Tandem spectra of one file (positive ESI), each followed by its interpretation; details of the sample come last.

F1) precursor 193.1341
70.0653 [55] [C4H8N+ (C7H9NO lost)] 108.0449 [52] [C6H6NO+ (C5H11N lost)] 123.0918 [41] [C7H11N2+ (C4H6O lost)] 125.1077 [41] [C7H13N2+ (C4H4O lost)] 149.0712 [100] [C8H9N2O+ (C3H8 lost)] 150.0913 [54] [C9H12NO+ (C2H5N lost)] 163.1229 [61] [C10H15N2+ (CH2O lost)] 177.1022 [73] [C10H13N2O+ (CH4 lost)] 177.1389 [59] 178.0866 [49]
Call: Tentative composition C11H17N2O+. This scan alone may not settle the call. Estimated probability 0.75. tR 1.3 min.

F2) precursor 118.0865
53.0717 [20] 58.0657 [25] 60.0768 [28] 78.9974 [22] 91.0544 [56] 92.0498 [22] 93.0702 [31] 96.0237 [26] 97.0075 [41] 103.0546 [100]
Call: Tentative composition C5H12NO2+. This scan alone may not settle the call. Much of the strong signal is not assigned to this ion. tR 1.7 min.

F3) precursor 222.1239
70.0656 [100] [C4H8N+ (C7H8N2O2 lost)] 107.0495 [18] [C7H7O+ (C4H9N3O lost)] 127.0504 [26] [C5H7N2O2+ (C6H9N lost)] 140.0712 [40] [C7H10NO2+ (C4H6N2 lost)] 140.1439 [28] 165.1026 [51] [C9H13N2O+ (C2H3NO lost)] 167.1554 [18] 179.1185 [21] [C10H15N2O+ (HNCO lost)] 207.1128 [21] 207.1498 [20]
Call: Tentative composition C11H16N3O2+. Estimated probability 0.88. tR 1.4 min.

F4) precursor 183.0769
72.9374 [7] 101.9501 [6] 108.0446 [100] [C6H6NO+ (C2H5NO2 lost)] 113.9640 [63] 123.0807 [7] 131.9748 [8] 138.0921 [5] 141.1024 [7] 141.9591 [19] 159.9694 [7]
Call: C8H11N2O3+; most likely C8H10N2O3 as [M+H]+. No structure assigned. Estimated probability 0.87. tR 1.5 min.

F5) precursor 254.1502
70.0655 [46] [C4H8N+ (C8H12N2O3 lost)] 72.0812 [19] [C4H10N+ (C8H10N2O3 lost)] 98.0603 [19] [C5H8NO+ (C7H12N2O2 lost)] 108.0446 [55] [C6H6NO+ (C6H14N2O2 lost)] 112.0760 [24] [C6H10NO+ (C6H10N2O2 lost)] 115.0869 [21] [C5H11N2O+ (C7H9NO2 lost)] 129.1026 [100] [C6H13N2O+ (C6H7NO2 lost)] 140.0712 [17] [C7H10NO2+ (C5H10N2O lost)] 156.1026 [15] [C8H14NO2+ (C4H6N2O lost)] 165.0662 [33] [C8H9N2O2+ (C4H11NO lost)]
Call: Tentative composition C12H20N3O3+. This scan alone may not settle the call. Estimated probability 0.74. tR 1.3 min.

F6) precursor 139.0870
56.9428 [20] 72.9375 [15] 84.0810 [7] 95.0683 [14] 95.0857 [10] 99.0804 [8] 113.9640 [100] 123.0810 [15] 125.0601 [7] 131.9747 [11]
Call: Tentative composition C7H11N2O+. This scan alone may not settle the call. Much of the strong signal is not assigned to this ion. tR 1.4 min.

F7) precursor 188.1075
70.0654 [15] [C4H8N+ (C8H6O lost)] 83.0860 [7] [C6H11+ (C6H3NO lost)] 109.0649 [12] [C7H9O+ (C5H5N lost)] 111.0808 [30] [C7H11O+ (C5H3N lost)] 121.0762 [8] 123.0805 [7] [C8H11O+ (C4H3N lost)] 125.0963 [26] 153.0913 [16] 161.0707 [12] 188.1072 [100] [C12H14NO+ precursor]
Call: Tentative composition C12H14NO+. Estimated probability 0.56. tR 1.7 min.

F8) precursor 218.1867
70.0656 [10] [C4H8N+ (C6H16N2O2 lost)] 84.0809 [8] [C5H10N+ (C5H14N2O2 lost)] 86.0965 [56] [C5H12N+ (C5H12N2O2 lost)] 120.0809 [9] 128.1074 [100] [C7H14NO+ (C3H10N2O lost)] 155.1073 [8] 156.1023 [54] 173.0714 [8] 189.1028 [52] 201.1011 [26]
Call: Tentative composition C10H24N3O2+. Estimated probability 0.71. tR 1.5 min.

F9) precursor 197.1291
57.0704 [8] [C4H9+ (C6H8N2O2 lost)] 70.0655 [19] [C4H8N+ (C6H9NO2 lost)] 98.0602 [11] [C5H8NO+ (C5H9NO lost)] 112.0759 [7] [C6H10NO+ (C4H7NO lost)] 115.0869 [100] [C5H11N2O+ (C5H6O lost)] 128.9513 [7] 129.1026 [9] [C6H13N2O+ (C4H4O lost)] 130.9669 [8] 153.1023 [10] [C8H13N2O+ (C2H4O lost)] 154.0867 [28] [C8H12NO2+ (C2H5N lost)]
Call: Tentative composition C10H17N2O2+. Estimated probability 0.76. tR 1.6 min.

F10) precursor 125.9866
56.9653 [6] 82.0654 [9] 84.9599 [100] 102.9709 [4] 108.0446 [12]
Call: Reads as calcium adduct ion (CaC3H4NO2+). Estimated probability 0.65. tR 1.3 min.

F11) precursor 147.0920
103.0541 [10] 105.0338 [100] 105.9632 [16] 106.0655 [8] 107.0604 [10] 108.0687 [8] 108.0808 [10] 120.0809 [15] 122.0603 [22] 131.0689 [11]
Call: Tentative composition C9H11N2+. This scan alone may not settle the call. Much of the strong signal is not assigned to this ion. tR 1.7 min.

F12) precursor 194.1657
70.0654 [8] [C4H8N+ (C7H12N2 lost)] 99.0918 [10] [C5H11N2+ (C6H9N lost)] 123.0919 [7] [C7H11N2+ (C4H9N lost)] 126.1156 [26] 149.0713 [52] 163.1232 [8] [C10H15N2+ (CH5N lost)] 177.0657 [9] 177.1015 [10] 177.1387 [12] [C11H17N2+ (NH3 lost)] 194.1659 [100] [C11H20N3+ precursor]
Call: Tentative composition C11H20N3+. This ion alone may not settle the call. Estimated probability 0.79. tR 1.4 min.

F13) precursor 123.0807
67.0547 [3] [C5H7+ (C3H4O lost)] 68.0495 [2] 79.0544 [4] [C6H7+ (C2H4O lost)] 81.0697 [2] [C6H9+ (C2H2O lost)] 94.0657 [2] 95.0858 [6] [C7H11+ (CO lost)] 96.0447 [2] 96.0811 [3] 104.0497 [3] 123.0808 [100] [C8H11O+ precursor]
Call: C8H11O+; most likely C8H10O as [M+H]+. No structure assigned. This scan alone may not settle the call. Estimated probability 0.92. tR 1.7 min.

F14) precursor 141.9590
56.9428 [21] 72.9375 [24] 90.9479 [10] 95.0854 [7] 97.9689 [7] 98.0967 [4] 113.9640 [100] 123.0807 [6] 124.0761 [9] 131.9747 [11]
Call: Reads as iron adduct ion (FeC3H4NO2+). Estimated probability 0.97. tR 1.7 min.

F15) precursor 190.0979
70.0655 [5] [C4H8N+ (C6H4N2O lost)] 86.0967 [4] 107.0493 [4] [C7H7O+ (C3H5N3 lost)] 120.0811 [100] [C8H10N+ (C2H2N2O lost)] 121.0844 [8] 134.0970 [4] [C9H12N+ (CN2O lost)] 162.1028 [12] [C9H12N3+ (CO lost)] 163.0866 [6] [C9H11N2O+ (HCN lost)] 173.0707 [4] 190.0980 [80] [C10H12N3O+ precursor]
Call: Tentative composition C10H12N3O+. This scan alone may not settle the call. Estimated probability 0.85. tR 1.3 min.

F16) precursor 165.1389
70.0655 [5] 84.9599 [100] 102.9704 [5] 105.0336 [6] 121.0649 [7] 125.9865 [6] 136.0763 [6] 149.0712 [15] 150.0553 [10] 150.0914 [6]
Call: Composition C10H17N2+; not identified further. This scan alone may not settle the call. Much of the strong signal is not assigned to this ion. tR 1.5 min.

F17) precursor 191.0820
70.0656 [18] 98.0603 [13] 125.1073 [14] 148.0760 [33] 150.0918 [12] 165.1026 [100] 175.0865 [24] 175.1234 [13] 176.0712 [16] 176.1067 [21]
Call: Tentative composition C10H11N2O2+. This scan alone may not settle the call. Much of the strong signal is not assigned to this ion. tR 1.8 min.

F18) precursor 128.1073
58.0656 [9] [C3H8N+ (C4H6O lost)] 68.9826 [9] 81.0701 [8] [C6H9+ (CH5NO lost)] 82.0141 [9] 86.0967 [100] [C5H12N+ (C2H2O lost)] 86.9929 [17] 99.0442 [13] 100.0244 [21] 110.0089 [8] 128.1075 [21] [C7H14NO+ precursor]
Call: C7H14NO+; most likely C7H13NO as [M+H]+. No structure assigned. Estimated probability 0.77. tR 1.5 min.

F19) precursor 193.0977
70.0655 [46] [C4H8N+ (C6H5NO2 lost)] 108.0444 [41] [C6H6NO+ (C4H7NO lost)] 109.0763 [40] [C6H9N2+ (C4H4O2 lost)] 121.0843 [34] 135.0919 [49] [C8H11N2+ (C2H2O2 lost)] 149.0712 [47] [C8H9N2O+ (C2H4O lost)] 150.0914 [73] [C9H12NO+ (HNCO lost)] 167.1183 [34] 177.1023 [100] 178.0864 [58]
Call: Composition C10H13N2O2+; not identified further. This scan alone may not settle the call. Estimated probability 0.96. tR 1.6 min.

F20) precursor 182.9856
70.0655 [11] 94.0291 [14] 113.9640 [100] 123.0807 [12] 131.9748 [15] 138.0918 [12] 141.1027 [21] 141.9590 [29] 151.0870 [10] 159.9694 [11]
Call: Reads as iron adduct ion (FeC5H7N2O2+). Estimated probability 0.70. tR 1.4 min.

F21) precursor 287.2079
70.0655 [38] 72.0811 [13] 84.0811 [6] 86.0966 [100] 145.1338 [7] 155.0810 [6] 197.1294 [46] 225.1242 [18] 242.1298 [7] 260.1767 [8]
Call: Small ions: 145.1338 C7H17N2O+, 86.0966 C5H12N+, 84.0811 C5H10N+, 72.0811 C4H10N+, 70.0655 C4H8N+. Candidate ion formulas, none certain: C13H27N4O3+ 0.41. tR 1.5 min.

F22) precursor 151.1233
70.0657 [25] [C4H8N+ (C5H7N lost)] 84.0810 [27] [C5H10N+ (C4H5N lost)] 93.0699 [36] [C7H9+ (C2H6N2 lost)] 94.0654 [100] [C6H8N+ (C3H7N lost)] 108.0809 [26] [C7H10N+ (C2H5N lost)] 110.0964 [27] [C7H12N+ (C2H3N lost)] 111.0807 [40] 125.1075 [23] [C7H13N2+ (C2H2 lost)] 130.0171 [23] 136.0764 [64]
Call: Tentative composition C9H15N2+. Estimated probability 0.55. tR 1.6 min.

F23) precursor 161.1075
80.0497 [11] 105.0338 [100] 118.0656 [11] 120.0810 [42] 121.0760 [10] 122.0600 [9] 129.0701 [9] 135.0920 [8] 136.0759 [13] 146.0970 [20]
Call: Tentative composition C10H13N2+. Much of the strong signal is not assigned to this ion. tR 1.6 min.

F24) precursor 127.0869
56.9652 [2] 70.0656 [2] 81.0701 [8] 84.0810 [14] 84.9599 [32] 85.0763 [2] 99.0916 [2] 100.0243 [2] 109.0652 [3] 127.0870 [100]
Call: Tentative composition C6H11N2O+. tR 1.6 min.

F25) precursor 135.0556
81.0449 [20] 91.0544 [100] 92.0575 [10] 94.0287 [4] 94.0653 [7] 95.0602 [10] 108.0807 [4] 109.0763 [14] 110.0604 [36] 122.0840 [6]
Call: Tentative composition C7H7N2O+. tR 1.8 min.

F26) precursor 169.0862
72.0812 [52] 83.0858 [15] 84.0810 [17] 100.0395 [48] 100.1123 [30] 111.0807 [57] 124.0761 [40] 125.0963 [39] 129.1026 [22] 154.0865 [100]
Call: Mass differences fit CO2 to 125.0963, C3H2O3 to 83.0858. Small ions: 125.0963 C8H13O+, 124.0761 C7H10NO+, 111.0807 C7H11O+, 100.0395 C4H6NO2+, 83.0858 C6H11+. tR 1.6 min.

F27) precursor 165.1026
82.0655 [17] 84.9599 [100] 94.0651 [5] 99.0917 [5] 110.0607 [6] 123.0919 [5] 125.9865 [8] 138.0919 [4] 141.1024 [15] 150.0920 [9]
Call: Composition C9H13N2O+; not identified further. This scan alone may not settle the call. Much of the strong signal is not assigned to this ion. tR 1.8 min.

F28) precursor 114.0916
55.0548 [5] [C4H7+ (C2H5NO lost)] 57.0340 [11] [C3H5O+ (C3H7N lost)] 57.0704 [30] [C4H9+ (C2H3NO lost)] 60.0449 [100] [C2H6NO+ (C4H6 lost)] 69.0703 [5] [C5H9+ (CH3NO lost)] 70.0656 [13] [C4H8N+ (C2H4O lost)] 72.0812 [6] [C4H10N+ (C2H2O lost)] 74.0967 [6] 97.0651 [12] [C6H9O+ (NH3 lost)] 98.0963 [5]
Call: C6H12NO+; most likely C6H11NO as [M+H]+. No structure assigned. Estimated probability 0.79. tR 1.7 min.

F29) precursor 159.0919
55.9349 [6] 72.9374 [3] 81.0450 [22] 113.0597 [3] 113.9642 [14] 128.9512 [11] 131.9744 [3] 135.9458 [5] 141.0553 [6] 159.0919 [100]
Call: C10H11N2+; most likely C10H10N2 as [M+H]+. No structure assigned. tR 1.5 min.

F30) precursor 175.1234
84.0808 [2] [C5H10N+ (C6H5N lost)] 97.0650 [2] 105.0701 [8] [C8H9+ (C3H6N2 lost)] 107.0606 [1] [C6H7N2+ (C5H8 lost)] 109.0764 [2] [C6H9N2+ (C5H6 lost)] 117.0700 [2] [C9H9+ (C2H6N2 lost)] 128.1075 [1] 149.9904 [1] 158.0968 [2] [C11H12N+ (NH3 lost)] 175.1233 [100] [C11H15N2+ precursor]
Call: C11H15N2+; most likely C11H14N2 as [M+H]+. No structure assigned. Estimated probability 0.72. tR 1.7 min.

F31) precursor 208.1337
70.0655 [72] [C4H8N+ (C8H10O2 lost)] 72.0812 [44] [C4H10N+ (C8H8O2 lost)] 94.0654 [49] [C6H8N+ (C6H10O2 lost)] 105.0338 [52] [C7H5O+ (C5H13NO lost)] 149.0603 [100] [C9H9O2+ (C3H9N lost)] 150.0916 [41] [C9H12NO+ (C3H6O lost)] 151.0865 [45] 165.1025 [62] 183.1496 [39] 193.0977 [78]
Call: Tentative composition C12H18NO2+. Estimated probability 0.51. tR 1.8 min.

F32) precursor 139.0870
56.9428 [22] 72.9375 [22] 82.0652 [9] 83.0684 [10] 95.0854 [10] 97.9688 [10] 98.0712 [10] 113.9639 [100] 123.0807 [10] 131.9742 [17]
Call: Composition C7H11N2O+; not identified further. This scan alone may not settle the call. Much of the strong signal is not assigned to this ion. tR 1.8 min.

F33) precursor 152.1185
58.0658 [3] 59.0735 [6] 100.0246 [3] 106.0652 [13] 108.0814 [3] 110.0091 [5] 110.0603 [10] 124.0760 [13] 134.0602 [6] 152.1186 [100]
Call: Tentative composition C8H14N3+. This spectrum alone may not be enough to confirm it. tR 1.6 min.

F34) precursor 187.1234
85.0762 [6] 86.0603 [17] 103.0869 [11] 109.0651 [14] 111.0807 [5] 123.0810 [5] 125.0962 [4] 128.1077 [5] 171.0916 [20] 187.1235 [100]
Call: Tentative composition C12H15N2+. This spectrum alone may not be enough to confirm it. tR 1.4 min.

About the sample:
Source: Homo sapiens
MS platform: Q Exactive
Preparation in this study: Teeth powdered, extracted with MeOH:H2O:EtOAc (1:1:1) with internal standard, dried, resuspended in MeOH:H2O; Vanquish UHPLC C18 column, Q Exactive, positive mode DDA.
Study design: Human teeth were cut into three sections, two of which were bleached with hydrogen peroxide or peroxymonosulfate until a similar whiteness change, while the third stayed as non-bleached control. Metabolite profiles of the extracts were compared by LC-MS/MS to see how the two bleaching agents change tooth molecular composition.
Material: tooth crown (enamel and dentin)
Treatment: hydrogen peroxide bleaching
Method: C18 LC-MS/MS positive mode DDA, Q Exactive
Study: phase 3 300 human teeth samples
Tags: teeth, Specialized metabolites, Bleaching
